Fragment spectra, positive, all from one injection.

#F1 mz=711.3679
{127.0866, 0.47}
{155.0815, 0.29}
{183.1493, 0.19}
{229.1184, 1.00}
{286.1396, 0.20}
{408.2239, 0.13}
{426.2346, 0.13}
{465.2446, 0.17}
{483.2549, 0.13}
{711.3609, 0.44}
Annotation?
Formula: undetermined. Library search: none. Elutes at 2.7 min.

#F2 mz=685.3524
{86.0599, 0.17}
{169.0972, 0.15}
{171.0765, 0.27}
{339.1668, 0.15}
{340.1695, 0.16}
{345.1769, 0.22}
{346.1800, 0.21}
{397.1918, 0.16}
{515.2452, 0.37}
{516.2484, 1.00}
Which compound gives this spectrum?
Small ions: 171.0765 C7H11N2O3+, 169.0972 C8H13N2O2+, 86.0599 C4H8NO+. Formula: undetermined. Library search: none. Elutes at 2.6 min.

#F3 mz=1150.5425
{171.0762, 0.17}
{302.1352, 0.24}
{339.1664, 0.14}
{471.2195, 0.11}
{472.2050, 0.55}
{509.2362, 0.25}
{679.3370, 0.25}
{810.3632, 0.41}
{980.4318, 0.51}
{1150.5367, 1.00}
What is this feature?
Small ions: 171.0762 C7H11N2O3+. Formula: undetermined. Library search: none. Elutes at 2.6 min.

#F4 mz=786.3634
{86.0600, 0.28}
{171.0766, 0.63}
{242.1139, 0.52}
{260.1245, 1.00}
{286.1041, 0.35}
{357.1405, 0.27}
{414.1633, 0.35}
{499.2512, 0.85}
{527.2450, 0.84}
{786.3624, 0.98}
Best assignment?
Small ions: 171.0766 C7H11N2O3+, 86.0600 C4H8NO+. Formula: undetermined. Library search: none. Elutes at 2.5 min.

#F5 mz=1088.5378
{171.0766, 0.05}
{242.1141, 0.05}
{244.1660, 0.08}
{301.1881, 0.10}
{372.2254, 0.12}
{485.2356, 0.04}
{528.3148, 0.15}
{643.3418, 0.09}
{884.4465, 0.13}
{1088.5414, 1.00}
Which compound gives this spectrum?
Small ions: 171.0766 C7H11N2O3+. Formula: undetermined. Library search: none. Elutes at 2.7 min.

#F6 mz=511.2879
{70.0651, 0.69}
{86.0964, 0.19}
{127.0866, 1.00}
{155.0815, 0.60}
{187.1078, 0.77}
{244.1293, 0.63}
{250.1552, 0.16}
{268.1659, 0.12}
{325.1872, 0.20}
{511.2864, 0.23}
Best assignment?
Best ion formula, uncertain: C23H39N6O7+. Estimated probability 0.58. Elutes at 2.8 min.
Chance of each structure for C23H38N6O7 [M+H]+: CC(C)CC(NC(=O)C1CCCN1C(=O)CN)C(=O)NCC(=O)N1CCCC1C(=O)NC(C)C(=O)O (in silico): 10% | something else: 90%

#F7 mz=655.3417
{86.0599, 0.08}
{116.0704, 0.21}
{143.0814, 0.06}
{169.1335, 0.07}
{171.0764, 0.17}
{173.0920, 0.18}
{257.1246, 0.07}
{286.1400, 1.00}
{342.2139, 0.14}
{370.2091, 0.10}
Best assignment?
C28H47N8O10+; most likely C28H46N8O10 as [M+H]+. No structure assigned. Estimated probability 0.86. Elutes at 2.9 min.

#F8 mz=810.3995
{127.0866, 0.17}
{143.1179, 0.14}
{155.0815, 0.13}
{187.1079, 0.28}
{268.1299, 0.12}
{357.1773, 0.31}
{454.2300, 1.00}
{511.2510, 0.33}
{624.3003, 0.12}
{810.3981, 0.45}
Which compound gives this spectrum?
Best ion formula, uncertain: C35H56N9O13+. Estimated probability 0.56. Elutes at 2.7 min.

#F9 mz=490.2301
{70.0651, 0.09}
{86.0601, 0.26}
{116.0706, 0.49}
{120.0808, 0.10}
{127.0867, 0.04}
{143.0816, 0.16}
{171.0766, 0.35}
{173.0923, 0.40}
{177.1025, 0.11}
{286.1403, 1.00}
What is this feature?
[M+H]+ of C23H31N5O7; a weak lead is Gly-Phe-Hyp-Gly-Pro, NCC(=O)NC(Cc1ccccc1)C(=O)N1CC(O)CC1C(=O)NCC(=O)N1CCCC1C(=O)O or something close to it. Likely class: Carboxylic acids and derivatives. Estimated probability 0.64. Elutes at 2.9 min.
Chance of each structure for C23H31N5O7 [M+H]+: Gly-Phe-Hyp-Gly-Pro, NCC(=O)NC(Cc1ccccc1)C(=O)N1CC(O)CC1C(=O)NCC(=O)N1CCCC1C(=O)O: 64% | something else: 36%

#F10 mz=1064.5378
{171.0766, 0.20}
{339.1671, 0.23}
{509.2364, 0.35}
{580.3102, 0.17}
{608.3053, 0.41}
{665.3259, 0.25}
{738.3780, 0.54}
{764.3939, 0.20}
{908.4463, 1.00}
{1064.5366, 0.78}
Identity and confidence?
Small ions: 171.0766 C7H11N2O3+. Formula: undetermined. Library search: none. Elutes at 2.8 min.

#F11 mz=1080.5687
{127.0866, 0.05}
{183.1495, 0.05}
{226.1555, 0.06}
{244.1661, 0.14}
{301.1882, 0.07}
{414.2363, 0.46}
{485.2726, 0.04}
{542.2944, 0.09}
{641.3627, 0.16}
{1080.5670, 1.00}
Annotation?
Formula: undetermined. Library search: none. Elutes at 2.6 min.

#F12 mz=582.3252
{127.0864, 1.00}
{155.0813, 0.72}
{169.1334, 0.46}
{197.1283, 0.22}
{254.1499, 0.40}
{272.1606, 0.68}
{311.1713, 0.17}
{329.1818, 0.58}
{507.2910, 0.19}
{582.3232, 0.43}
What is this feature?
Small ions: 169.1334 C9H17N2O+. Formula: undetermined. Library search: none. Elutes at 2.8 min.

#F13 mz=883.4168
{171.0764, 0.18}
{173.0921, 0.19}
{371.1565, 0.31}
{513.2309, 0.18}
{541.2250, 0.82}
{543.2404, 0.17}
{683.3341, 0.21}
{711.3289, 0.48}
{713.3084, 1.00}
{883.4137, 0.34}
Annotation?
Small ions: 173.0921 C7H13N2O3+, 171.0764 C7H11N2O3+. Formula: undetermined. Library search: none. Elutes at 2.6 min.

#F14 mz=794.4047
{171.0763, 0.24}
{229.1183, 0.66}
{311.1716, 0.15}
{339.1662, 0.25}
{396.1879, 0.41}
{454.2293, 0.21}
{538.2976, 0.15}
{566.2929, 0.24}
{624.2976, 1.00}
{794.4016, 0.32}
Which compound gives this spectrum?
Main product ions: 229.1183 C10H17N2O4+, 171.0763 C7H11N2O3+. Best ion formula, uncertain: C35H56N9O12+. Estimated probability 0.51. Elutes at 2.7 min.

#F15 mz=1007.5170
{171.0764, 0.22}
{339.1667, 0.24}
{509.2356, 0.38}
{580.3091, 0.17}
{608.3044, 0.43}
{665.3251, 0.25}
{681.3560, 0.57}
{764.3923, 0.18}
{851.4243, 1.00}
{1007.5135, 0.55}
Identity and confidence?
Small ions: 171.0764 C7H11N2O3+. Formula: undetermined. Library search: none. Elutes at 2.8 min.

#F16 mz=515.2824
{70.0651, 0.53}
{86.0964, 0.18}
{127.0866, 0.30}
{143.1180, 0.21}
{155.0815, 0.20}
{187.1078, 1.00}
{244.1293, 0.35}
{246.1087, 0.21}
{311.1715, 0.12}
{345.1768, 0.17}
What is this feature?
Best ion formula, uncertain: C22H39N6O8+. A better scan would help confirm this. Estimated probability 0.74. Elutes at 2.6 min.

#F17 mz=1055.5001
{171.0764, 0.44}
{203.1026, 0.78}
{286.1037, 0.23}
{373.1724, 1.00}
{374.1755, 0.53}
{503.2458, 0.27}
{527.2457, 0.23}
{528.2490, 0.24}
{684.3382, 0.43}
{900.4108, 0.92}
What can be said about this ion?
Small ions: 171.0764 C7H11N2O3+. Formula: undetermined. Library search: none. Elutes at 2.9 min.

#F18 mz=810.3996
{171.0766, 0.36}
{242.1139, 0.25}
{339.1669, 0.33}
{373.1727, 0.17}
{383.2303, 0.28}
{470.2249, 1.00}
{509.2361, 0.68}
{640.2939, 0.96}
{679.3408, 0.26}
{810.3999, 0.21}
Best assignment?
Small ions: 171.0766 C7H11N2O3+. Formula: undetermined. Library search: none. Elutes at 2.5 min.

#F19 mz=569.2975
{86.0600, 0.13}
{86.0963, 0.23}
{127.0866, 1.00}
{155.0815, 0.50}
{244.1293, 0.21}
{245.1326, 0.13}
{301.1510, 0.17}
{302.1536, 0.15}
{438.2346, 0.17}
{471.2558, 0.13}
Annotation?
Small ions: 86.0963 C5H12N+, 86.0600 C4H8NO+. Often a marker: 86.0963 (leucine or isoleucine immonium); isomers are possible. Candidate ion formulas, none certain: C30H41N4O7+ (88% of fragment height). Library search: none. Elutes at 2.6 min.

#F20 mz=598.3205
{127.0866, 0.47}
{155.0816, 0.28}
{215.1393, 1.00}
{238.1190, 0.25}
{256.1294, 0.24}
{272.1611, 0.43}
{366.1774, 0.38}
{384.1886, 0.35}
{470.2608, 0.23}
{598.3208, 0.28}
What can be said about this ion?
C26H44N7O9+; most likely C26H43N7O9 as [M+H]+. No structure assigned. Estimated probability 0.84. Elutes at 2.6 min.

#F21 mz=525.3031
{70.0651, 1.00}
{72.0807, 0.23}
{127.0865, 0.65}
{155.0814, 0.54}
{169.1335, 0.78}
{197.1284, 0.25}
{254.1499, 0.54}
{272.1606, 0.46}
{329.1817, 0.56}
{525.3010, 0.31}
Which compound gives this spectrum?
Peaks explained: 329.1817 C14H25N4O5+, 272.1606 C12H22N3O4+, 254.1499 C12H20N3O3+, 197.1284 C10H17N2O2+, 169.1335 C9H17N2O+, 70.0651 C4H8N+. C24H41N6O7+; most likely C24H40N6O7 as [M+H]+. No structure assigned. Likely class: Polypeptides. Estimated probability 0.88. Elutes at 2.7 min.
Chance of each structure for C24H40N6O7 [M+H]+: CC(C)C(NC(=O)C1CCCN1)C(=O)NCC(=O)N1CCCC1C(=O)NC(C(=O)NCC(=O)O)C(C)C (in silico): 21% | something else: 79%

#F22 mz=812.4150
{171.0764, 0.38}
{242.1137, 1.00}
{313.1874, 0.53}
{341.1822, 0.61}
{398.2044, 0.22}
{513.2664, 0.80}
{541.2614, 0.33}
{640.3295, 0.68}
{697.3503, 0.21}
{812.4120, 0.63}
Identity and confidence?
Main product ions: 640.3295 C28H46N7O10+, 242.1137 C10H16N3O4+, 171.0764 C7H11N2O3+. Best ion formula, uncertain: C35H58N9O13+. Estimated probability 0.56. Elutes at 2.8 min.

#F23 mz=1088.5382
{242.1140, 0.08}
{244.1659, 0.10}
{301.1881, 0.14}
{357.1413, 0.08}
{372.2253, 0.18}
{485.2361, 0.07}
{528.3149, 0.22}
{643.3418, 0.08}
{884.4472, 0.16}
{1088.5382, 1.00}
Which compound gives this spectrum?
Formula: undetermined. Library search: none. Elutes at 2.8 min.

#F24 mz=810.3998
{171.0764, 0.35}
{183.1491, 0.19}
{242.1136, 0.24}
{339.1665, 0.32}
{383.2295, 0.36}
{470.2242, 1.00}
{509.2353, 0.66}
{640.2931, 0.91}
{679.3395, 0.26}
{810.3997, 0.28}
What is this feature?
Small ions: 171.0764 C7H11N2O3+. Formula: undetermined. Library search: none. Elutes at 2.6 min.

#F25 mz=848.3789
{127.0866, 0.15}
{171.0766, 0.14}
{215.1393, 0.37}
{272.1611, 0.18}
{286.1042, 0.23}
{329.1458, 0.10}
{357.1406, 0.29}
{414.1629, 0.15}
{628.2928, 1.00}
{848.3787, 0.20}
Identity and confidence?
Small ions: 171.0766 C7H11N2O3+. Formula: undetermined. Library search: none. Elutes at 2.7 min.

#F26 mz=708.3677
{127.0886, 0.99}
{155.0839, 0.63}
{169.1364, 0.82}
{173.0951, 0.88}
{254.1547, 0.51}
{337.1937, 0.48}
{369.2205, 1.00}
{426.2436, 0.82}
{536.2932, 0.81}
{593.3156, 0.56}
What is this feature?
C31H50N9O10+; most likely C31H49N9O10 as [M+H]+. No structure assigned. Estimated probability 0.79. Elutes at 2.6 min.

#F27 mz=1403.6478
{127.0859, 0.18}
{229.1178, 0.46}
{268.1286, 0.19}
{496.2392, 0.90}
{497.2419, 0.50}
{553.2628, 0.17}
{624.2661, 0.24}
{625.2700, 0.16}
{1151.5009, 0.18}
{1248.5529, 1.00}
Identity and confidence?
Formula: undetermined. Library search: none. Elutes at 2.6 min.

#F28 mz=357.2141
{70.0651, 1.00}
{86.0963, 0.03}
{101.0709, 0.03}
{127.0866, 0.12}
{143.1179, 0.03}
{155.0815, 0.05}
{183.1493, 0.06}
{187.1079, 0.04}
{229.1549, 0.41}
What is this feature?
Peaks explained: 229.1549 C11H21N2O3+, 183.1493 C10H19N2O+, 70.0651 C4H8N+. [M+H]+ of C16H28N4O5; a weak lead is CCC(C)C(NC(=O)C1CCCN1C(=O)CNC(=O)C(C)N)C(=O)O or something close to it. Likely class: Polypeptides. Estimated probability 0.52. Elutes at 2.5 min.
Chance of each structure for C16H28N4O5 [M+H]+: CCC(C)C(NC(=O)C1CCCN1C(=O)CNC(=O)C(C)N)C(=O)O: 24% | CC(C)CC(NC(=O)C1CCCN1C(=O)CNC(=O)C(C)N)C(=O)O (in silico): 3% | something else: 73%

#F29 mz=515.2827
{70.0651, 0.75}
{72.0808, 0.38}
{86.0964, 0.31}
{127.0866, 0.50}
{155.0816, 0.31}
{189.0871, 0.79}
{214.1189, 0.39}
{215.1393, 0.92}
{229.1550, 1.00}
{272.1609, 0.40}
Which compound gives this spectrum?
C22H39N6O8+; most likely C22H38N6O8 as [M+H]+. No structure assigned. A better scan would help confirm this. Estimated probability 0.72. Elutes at 2.8 min.

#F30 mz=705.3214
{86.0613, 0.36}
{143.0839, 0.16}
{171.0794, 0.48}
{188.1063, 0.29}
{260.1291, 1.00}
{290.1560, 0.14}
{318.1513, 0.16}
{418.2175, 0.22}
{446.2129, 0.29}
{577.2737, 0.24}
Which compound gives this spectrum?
Best ion formula, uncertain: C31H45N8O11+. A better scan would help confirm this. Estimated probability 0.73. Elutes at 2.8 min.

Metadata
Source: Burkholderia
Instrument: Orbitrap ID-X
Sample: extract: XAD resin; method: Orbitrap ID-X LC-MS/MS; medium: 2S4G
Study: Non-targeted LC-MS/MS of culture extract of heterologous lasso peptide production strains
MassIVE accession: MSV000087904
